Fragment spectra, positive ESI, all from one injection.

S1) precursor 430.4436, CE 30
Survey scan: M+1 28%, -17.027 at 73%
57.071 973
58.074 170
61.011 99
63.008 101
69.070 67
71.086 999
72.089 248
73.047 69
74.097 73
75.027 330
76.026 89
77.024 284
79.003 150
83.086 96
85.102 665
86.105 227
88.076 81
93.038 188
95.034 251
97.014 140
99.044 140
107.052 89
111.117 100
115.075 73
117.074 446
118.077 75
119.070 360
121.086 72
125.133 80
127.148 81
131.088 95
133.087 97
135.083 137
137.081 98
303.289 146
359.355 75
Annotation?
Low-mass fragments fit 119.070 C5H11O3+, 99.044 C5H7O2+, 85.102 C6H13+, 77.024 C2H5O3+, 57.071 C4H9+. Elutes at 13.9 min.

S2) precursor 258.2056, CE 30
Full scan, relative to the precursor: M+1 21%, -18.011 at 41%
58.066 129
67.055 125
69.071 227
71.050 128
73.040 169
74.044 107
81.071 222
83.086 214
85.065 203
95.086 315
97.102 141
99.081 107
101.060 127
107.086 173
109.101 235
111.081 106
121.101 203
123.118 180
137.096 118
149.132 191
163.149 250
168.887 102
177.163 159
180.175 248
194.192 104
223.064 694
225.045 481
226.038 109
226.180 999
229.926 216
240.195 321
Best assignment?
Fragments: 163.149 C12H19+, 95.086 C7H11+. Composition C14H28NO3+; not identified further. Elutes at 13.9 min.

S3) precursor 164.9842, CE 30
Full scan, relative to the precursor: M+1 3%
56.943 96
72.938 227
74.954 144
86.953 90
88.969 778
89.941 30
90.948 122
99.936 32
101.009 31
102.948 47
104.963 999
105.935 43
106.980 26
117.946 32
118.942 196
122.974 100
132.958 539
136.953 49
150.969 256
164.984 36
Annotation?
Reads as inorganic or metal-containing ion. Elutes at 13.9 min.

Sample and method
Species: Homo sapiens
MS platform: Agilent 6545 QTOF
Preparation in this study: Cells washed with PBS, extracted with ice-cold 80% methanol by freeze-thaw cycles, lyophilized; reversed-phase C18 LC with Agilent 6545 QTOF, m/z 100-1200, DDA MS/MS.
This injection: strain: MDA-MB-231; genotype: KDM2B knockdown (shKDM2B); extract: 80% methanol; material: breast cancer cells; chromatography: Reversed phase; Agilent InfityLab Poroshell 120 SB-C18 (100 x 2.1mm, 2.7um)
Title: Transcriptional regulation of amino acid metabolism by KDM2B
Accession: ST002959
